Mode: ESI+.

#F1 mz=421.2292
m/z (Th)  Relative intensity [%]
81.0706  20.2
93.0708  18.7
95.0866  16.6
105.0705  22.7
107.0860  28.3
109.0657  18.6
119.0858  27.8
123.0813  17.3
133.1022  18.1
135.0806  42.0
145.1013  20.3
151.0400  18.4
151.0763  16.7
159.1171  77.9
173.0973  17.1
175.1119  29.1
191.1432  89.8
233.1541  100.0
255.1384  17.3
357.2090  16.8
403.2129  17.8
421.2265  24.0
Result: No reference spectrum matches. Formula candidates: C17H33N4O8+, score 0.14. Low-mass fragments fit 159.1171 C12H15+, 145.1013 C11H13+, 133.1022 C10H13+, 123.0813 C8H11O+, 119.0858 C9H11+, 109.0657 C7H9O+, 107.0860 C8H11+, 105.0705 C8H9+, 95.0866 C7H11+, 93.0708 C7H9+, 81.0706 C6H9+. Observed at 4.5 min.

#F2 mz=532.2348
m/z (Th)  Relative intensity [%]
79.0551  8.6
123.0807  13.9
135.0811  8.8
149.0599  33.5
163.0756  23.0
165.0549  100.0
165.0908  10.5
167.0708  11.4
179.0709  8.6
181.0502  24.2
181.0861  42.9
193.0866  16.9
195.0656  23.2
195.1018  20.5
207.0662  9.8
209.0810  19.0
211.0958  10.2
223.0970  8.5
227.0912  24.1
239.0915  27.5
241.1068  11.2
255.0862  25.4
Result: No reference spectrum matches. Formula candidates: C31H34NO7+, score 0.24. Low-mass fragments fit 135.0811 C9H11O+, 79.0551 C6H7+. Observed at 4.5 min.

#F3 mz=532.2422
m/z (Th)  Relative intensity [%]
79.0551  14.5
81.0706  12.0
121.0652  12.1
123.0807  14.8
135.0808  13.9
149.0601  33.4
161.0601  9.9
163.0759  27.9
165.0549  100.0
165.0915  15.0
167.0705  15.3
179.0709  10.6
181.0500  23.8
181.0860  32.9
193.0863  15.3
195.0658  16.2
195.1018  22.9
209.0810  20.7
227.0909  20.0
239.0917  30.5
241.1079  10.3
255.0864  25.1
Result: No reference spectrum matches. Formula candidates: C21H42NO12S+, score 0.11. Low-mass fragments fit 81.0706 C6H9+, 79.0551 C6H7+. Observed at 4.5 min.

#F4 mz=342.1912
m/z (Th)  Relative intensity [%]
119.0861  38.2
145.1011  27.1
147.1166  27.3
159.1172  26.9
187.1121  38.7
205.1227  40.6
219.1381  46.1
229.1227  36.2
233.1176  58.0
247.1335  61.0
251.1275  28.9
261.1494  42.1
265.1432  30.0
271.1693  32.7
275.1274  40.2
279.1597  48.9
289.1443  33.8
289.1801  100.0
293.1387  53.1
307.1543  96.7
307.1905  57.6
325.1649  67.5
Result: Ion C17H28NO6+, likely [M+NH4]+ of C17H24O6; structure open. Estimated probability 0.97. Observed at 4.5 min.
Peak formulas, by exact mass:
- 119.0861: C9H11+
- 145.1011: C11H13+
- 147.1166: C11H15+
- 159.1172: C12H15+
- 187.1121: C13H15O+
- 205.1227: C13H17O2+
- 219.1381: C14H19O2+
- 229.1227: C15H17O2+
- 233.1176: C14H17O3+
- 247.1335: C15H19O3+
- 261.1494: C16H21O3+
- 279.1597: C16H23O4+
- 289.1443: C17H21O4+
- 293.1387: C16H21O5+
- 307.1543: C17H23O5+
- 325.1649: C17H25O6+

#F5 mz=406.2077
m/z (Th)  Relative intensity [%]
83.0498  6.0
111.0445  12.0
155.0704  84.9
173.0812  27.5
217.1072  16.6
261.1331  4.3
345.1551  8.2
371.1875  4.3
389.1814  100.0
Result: [M+NH4]+ of C18H28O9; best candidate, uncertain: 1,4,7,14,17-pentaoxacyclotricosane-8,13,18,23-tetrone, O=C1CCCCC(=O)OCCOC(=O)CCCCC(=O)OCCOCCO1. Class: Carboxylic acids and derivatives. Estimated probability 0.63. Observed at 4.5 min.
Peak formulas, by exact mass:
- 83.0498: C5H7O+
- 111.0445: C6H7O2+
- 155.0704: C8H11O3+
- 173.0812: C8H13O4+
- 217.1072: C10H17O5+
- 261.1331: C12H21O6+
- 345.1551: C16H25O8+
- 389.1814: C18H29O9+
Chance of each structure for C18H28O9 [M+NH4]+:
- 1,4,7,14,17-pentaoxacyclotricosane-8,13,18,23-tetrone, O=C1CCCCC(=O)OCCOC(=O)CCCCC(=O)OCCOCCO1 (63%)
- none of these (37%)

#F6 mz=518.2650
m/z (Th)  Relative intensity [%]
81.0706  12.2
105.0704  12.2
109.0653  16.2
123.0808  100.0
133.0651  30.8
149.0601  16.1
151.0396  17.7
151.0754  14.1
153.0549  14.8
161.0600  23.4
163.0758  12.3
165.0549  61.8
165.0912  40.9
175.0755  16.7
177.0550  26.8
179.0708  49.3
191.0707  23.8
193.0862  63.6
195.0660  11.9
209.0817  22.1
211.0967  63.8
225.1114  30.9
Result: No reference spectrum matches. Formula candidates: C30H36N3O5+, score 0.15. Low-mass fragments fit 109.0653 C7H9O+, 105.0704 C8H9+, 81.0706 C6H9+. Observed at 4.6 min.

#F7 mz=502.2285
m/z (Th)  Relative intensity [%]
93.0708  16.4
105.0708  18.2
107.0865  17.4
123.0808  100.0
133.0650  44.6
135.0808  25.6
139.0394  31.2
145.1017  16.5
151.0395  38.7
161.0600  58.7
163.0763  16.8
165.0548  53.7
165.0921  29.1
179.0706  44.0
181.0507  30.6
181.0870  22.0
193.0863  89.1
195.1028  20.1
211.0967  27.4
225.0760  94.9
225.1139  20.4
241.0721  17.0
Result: Tentative composition C23H36NO11+. Estimated probability 0.67. Observed at 4.6 min.
Peak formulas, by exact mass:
- 93.0708: C7H9+
- 105.0708: C8H9+
- 107.0865: C8H11+
- 123.0808: C8H11O+
- 133.0650: C9H9O+
- 135.0808: C9H11O+
- 139.0394: C7H7O3+
- 145.1017: C11H13+
- 151.0395: C8H7O3+
- 161.0600: C10H9O2+
- 163.0763: C10H11O2+
- 165.0548: C9H9O3+
- 165.0921: C10H13O2+
- 179.0706: C10H11O3+
- 181.0507: C9H9O4+
- 181.0870: C10H13O3+
- 193.0863: C11H13O3+
- 195.1028: C11H15O3+
- 211.0967: C11H15O4+
- 225.0760: C11H13O5+
- 225.1139: C12H17O4+
- 241.0721: C11H13O6+

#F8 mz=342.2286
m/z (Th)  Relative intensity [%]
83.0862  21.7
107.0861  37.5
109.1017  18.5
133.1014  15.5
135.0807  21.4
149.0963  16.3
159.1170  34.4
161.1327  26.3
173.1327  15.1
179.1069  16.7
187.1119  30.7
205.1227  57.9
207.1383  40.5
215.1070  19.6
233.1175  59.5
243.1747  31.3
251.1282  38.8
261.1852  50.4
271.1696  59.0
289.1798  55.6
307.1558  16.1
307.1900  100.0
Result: Ion C18H32NO5+, likely [M+NH4]+ of C18H28O5; structure open. Estimated probability 0.99. Observed at 4.6 min.
Peak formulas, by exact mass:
- 83.0862: C6H11+
- 107.0861: C8H11+
- 109.1017: C8H13+
- 133.1014: C10H13+
- 135.0807: C9H11O+
- 149.0963: C10H13O+
- 159.1170: C12H15+
- 161.1327: C12H17+
- 173.1327: C13H17+
- 179.1069: C11H15O2+
- 187.1119: C13H15O+
- 207.1383: C13H19O2+
- 243.1747: C17H23O+
- 261.1852: C17H25O2+
- 271.1696: C18H23O2+
- 289.1798: C18H25O3+

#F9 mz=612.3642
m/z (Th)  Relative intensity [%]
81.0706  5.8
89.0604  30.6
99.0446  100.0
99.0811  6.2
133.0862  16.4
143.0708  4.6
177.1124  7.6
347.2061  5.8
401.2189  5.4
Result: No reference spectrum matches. Formula: undetermined. Low-mass fragments fit 99.0811 C6H11O+, 99.0446 C5H7O2+, 89.0604 C4H9O2+, 81.0706 C6H9+. Often a marker: 89.0604 (polyethylene glycol unit); isomers are possible. Observed at 4.7 min.

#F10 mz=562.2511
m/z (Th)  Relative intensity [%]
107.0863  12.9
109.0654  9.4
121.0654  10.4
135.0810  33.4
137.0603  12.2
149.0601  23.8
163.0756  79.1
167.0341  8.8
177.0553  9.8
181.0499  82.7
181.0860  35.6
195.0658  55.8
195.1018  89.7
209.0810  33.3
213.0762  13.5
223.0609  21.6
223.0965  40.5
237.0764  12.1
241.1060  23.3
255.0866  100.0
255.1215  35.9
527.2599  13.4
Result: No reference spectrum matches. Formula candidates: C26H44NO8S2+, score 0.20. Low-mass fragments fit 121.0654 C8H9O+, 109.0654 C7H9O+, 107.0863 C8H11+. Observed at 4.7 min.

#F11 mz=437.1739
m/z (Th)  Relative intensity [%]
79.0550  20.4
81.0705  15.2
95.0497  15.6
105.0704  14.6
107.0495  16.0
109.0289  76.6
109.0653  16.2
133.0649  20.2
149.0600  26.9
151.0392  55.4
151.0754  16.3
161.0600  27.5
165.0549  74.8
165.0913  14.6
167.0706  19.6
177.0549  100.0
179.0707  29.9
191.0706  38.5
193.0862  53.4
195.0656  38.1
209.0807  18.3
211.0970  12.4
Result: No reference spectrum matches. Formula candidates: C29H25O4+, score 0.29; C24H26ClN4O2+, score 0.08. Low-mass fragments fit 105.0704 C8H9+, 95.0497 C6H7O+, 81.0705 C6H9+, 79.0550 C6H7+. Observed at 4.8 min.

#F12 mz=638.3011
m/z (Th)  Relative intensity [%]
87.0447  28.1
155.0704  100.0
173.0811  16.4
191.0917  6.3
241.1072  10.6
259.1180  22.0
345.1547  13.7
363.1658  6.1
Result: [M+NH4]+ of C28H44O15, probably CC(O)CC(=O)OC(C)CC(=O)OC(C)CC(=O)OC(C)CC(=O)OC(C)CC(=O)OC(C)CC(=O)OC(C)CC(=O)O. Class: Carboxylic acids and derivatives. Estimated probability 0.75. Observed at 4.8 min.
Peak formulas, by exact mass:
- 87.0447: C4H7O2+
- 155.0704: C8H11O3+
- 173.0811: C8H13O4+
- 191.0917: C8H15O5+
- 241.1072: C12H17O5+
- 259.1180: C12H19O6+
- 345.1547: C16H25O8+
- 363.1658: C16H27O9+
Chance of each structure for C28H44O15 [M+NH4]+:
- CC(O)CC(=O)OC(C)CC(=O)OC(C)CC(=O)OC(C)CC(=O)OC(C)CC(=O)OC(C)CC(=O)OC(C)CC(=O)O (75%)
- none of these (25%)

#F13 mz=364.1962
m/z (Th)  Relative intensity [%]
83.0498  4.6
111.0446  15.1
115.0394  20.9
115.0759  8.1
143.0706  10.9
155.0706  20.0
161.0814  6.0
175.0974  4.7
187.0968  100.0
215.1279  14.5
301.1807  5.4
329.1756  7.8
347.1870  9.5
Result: Ion C16H30NO8+, likely [M+NH4]+ of C16H26O8; structure open. Estimated probability 0.89. Observed at 4.8 min.
Peak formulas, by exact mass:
- 83.0498: C5H7O+
- 111.0446: C6H7O2+
- 115.0394: C5H7O3+
- 115.0759: C6H11O2+
- 143.0706: C7H11O3+
- 155.0706: C8H11O3+
- 161.0814: C7H13O4+
- 175.0974: C8H15O4+
- 187.0968: C9H15O4+
- 215.1279: C11H19O4+
Chance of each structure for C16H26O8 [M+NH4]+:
- COC(=O)CCCCC(=O)OCCOC(=O)CCCCC(=O)OC (in silico) (13%)
- COC(=O)CCCCC(=O)COCOC(=O)CCCCC(=O)OC (5%)
- none of these (82%)

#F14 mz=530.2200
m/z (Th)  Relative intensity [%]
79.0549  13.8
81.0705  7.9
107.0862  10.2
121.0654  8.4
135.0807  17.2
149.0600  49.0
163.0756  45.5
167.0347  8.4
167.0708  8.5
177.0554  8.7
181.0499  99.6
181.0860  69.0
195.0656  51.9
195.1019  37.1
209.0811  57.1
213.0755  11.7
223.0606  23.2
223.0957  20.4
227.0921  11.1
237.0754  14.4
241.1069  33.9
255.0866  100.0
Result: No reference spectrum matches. Formula: undetermined. Low-mass fragments fit 121.0654 C8H9O+, 107.0862 C8H11+, 81.0705 C6H9+, 79.0549 C6H7+. Observed at 4.8 min.

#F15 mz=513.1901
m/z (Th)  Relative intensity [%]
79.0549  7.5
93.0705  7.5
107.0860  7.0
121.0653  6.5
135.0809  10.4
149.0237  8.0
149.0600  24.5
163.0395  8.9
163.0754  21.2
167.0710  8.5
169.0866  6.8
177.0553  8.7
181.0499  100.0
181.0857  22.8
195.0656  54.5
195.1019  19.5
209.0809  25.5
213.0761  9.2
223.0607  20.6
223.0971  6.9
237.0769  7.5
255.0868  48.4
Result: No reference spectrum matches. Formula candidates: C31H29O7+, score 0.42; C24H34O10P+, score 0.30. Low-mass fragments fit 107.0860 C8H11+, 93.0705 C7H9+, 79.0549 C6H7+. Observed at 4.9 min.

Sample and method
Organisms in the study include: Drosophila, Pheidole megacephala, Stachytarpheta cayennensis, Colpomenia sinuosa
Acquired on: Q Exactive
Material: seawater dissolved organic matter
Extract: methanol (100%)
Method: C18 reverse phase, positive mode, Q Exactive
Latitude and longitude as deposited: 21.59 N, 157.96 W
Dataset: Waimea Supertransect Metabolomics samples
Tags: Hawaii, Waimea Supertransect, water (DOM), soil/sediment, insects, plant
